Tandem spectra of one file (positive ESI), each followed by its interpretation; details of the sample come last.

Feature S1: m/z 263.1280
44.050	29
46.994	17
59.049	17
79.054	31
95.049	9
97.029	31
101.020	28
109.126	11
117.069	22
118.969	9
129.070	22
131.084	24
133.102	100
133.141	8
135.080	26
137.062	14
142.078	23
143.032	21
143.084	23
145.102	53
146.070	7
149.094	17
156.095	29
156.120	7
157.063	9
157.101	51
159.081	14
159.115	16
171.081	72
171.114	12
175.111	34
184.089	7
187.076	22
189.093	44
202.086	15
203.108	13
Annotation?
Likely formula C15H18O4 ([M+H]+, ion C15H19O4+). Observed at 0.7 min.

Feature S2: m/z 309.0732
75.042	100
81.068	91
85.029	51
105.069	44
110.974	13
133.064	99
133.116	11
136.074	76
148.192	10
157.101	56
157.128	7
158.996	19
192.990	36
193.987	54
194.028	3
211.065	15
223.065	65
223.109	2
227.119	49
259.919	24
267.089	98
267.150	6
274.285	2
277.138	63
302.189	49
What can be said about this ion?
Low-mass fragments fit 157.101 C12H13+, 105.069 C8H9+, 85.029 C4H5O2+. No formula scored well. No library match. Observed at 1.2 min.

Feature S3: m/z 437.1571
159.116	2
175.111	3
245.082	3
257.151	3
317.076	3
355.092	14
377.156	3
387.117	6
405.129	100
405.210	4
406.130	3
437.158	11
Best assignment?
Ion formula probably C23H26NaO7+. (p = 0.57). Observed at 1.5 min.
Fragment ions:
405.129 C22H22NaO6+
437.158 C23H26NaO7+ (precursor)

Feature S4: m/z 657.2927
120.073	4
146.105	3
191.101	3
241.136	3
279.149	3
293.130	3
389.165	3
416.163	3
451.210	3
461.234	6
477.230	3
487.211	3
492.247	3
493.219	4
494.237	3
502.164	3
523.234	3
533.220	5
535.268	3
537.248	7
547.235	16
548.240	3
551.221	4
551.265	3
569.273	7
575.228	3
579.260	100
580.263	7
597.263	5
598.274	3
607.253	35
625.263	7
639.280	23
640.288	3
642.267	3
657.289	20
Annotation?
Ion formula probably C36H41N4O8+. Likely class: Tetrapyrroles and derivatives. (p = 0.59). Observed at 2.6 min.
Possible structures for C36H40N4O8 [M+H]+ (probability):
Cc1c2[nH]c(c1CCC(=O)O)C=c1[nH]c(c(CCC(=O)O)c1C)=Cc1[nH]c(c(CCC(=O)O)c1C)C=c1[nH]c(c(CCC(=O)O)c1C)=C2, p=0.21
C=CC1=C(C)C(=CC2=NC(=C3c4[nH]c(C(O)c5[nH]c(C=O)c(C)c5CC)c(C)c4C(=O)C3C(=O)OC)C(CCC(=O)OC)C2C)NC1=O (in silico), p=0.03
C=CC1=C(C)C(=CC2=NC(=C3c4[nH]c(Cc5[nH]c(C=O)c(C=O)c5CC)c(C)c4C(O)C3C(=O)OC)C(CCC(=O)OC)C2C)NC1=O (in silico), p=0.03
something else, p=0.73
Fragment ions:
547.235 C33H31N4O4+
569.273 C33H37N4O5+
579.260 C34H35N4O5+
607.253 C35H35N4O6+
625.263 C35H37N4O7+
639.280 C36H39N4O7+
657.289 C36H41N4O8+ (precursor)

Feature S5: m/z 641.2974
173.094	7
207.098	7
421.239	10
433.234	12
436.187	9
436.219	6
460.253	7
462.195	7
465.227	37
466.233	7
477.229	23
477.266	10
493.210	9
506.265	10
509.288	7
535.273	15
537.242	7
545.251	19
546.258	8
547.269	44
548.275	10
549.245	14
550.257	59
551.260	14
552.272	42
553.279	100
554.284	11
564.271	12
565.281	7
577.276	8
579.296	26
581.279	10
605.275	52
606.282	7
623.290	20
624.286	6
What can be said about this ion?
Likely formula C36H40N4O7 ([M+H]+, ion C36H41N4O7+). (p = 0.72). Observed at 3.9 min.
Fragment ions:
421.239 C28H29N4+
462.195 C33H24N3+
535.273 C35H37NO4+•
546.258 C31H36N3O6+
553.279 C33H37N4O4+
565.281 C34H37N4O4+
579.296 C35H39N4O4+
605.275 C36H37N4O5+

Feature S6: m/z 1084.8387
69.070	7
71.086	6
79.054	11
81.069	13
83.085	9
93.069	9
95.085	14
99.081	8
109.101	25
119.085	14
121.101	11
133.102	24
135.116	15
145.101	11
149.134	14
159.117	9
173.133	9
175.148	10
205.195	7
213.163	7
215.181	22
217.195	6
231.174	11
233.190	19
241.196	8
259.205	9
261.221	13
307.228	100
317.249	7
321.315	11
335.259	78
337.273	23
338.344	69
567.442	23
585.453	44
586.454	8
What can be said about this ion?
Low-mass fragments fit 173.133 C13H17+, 159.117 C12H15+, 145.101 C11H13+, 135.116 C10H15+, 133.102 C10H13+, 121.101 C9H13+, 119.085 C9H11+, 109.101 C8H13+, 99.081 C6H11O+, 95.085 C7H11+, 93.069 C7H9+, 83.085 C6H11+, 79.054 C6H7+, 71.086 C5H11+, 69.070 C5H9+. No formula scored well. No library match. Observed at 6.0 min.

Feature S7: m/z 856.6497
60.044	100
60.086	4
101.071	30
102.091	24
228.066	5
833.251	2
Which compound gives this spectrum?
Low-mass fragments fit 101.071 C4H9N2O+, 60.044 C2H6NO+. No formula scored well. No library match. Observed at 7.5 min.

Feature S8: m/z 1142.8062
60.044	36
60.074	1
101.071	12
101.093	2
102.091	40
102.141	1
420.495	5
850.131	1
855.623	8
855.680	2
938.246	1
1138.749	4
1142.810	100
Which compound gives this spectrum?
Low-mass fragments fit 101.071 C4H9N2O+, 60.044 C2H6NO+. No formula scored well. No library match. Observed at 7.5 min.

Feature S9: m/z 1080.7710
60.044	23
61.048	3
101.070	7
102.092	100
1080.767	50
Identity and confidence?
Low-mass fragments fit 102.092 C5H12NO+, 101.070 C4H9N2O+, 60.044 C2H6NO+. No formula scored well. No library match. Observed at 8.2 min.

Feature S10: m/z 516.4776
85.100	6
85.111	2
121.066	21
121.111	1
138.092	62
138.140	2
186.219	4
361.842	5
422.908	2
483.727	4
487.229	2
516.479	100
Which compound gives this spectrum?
Composition C34H62NO2+; not identified further. A better scan would help confirm this. (p = 0.97). Observed at 8.3 min.
Possible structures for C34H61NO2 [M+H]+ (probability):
N-[2-(4-hydroxyphenyl)ethyl]hexacosanamide, CCCCCCCCCCCCCCCCCCCCCCCCCC(=O)NCCc1ccc(O)cc1, p=0.12
something else, p=0.88
Fragment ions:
85.100 C6H13+
138.092 C8H12NO+
516.479 C34H62NO2+ (precursor)

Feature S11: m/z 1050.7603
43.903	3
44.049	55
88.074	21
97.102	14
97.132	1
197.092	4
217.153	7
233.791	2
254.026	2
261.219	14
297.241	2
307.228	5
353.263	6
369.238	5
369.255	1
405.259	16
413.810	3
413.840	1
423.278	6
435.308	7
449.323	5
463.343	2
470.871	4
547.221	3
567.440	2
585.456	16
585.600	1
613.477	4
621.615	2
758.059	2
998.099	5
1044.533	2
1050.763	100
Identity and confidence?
Low-mass fragments fit 97.102 C7H13+, 44.049 C2H6N+. No formula scored well. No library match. Observed at 9.0 min.

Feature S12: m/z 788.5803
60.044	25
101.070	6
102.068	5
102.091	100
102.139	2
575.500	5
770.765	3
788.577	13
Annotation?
Low-mass fragments fit 101.070 C4H9N2O+, 60.044 C2H6NO+. No formula scored well. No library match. Observed at 9.8 min.

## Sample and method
Sample origin: Thapsia garganica
Preparation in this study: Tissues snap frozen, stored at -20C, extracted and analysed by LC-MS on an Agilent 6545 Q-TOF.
Dataset: Thapsia Chemical Defense
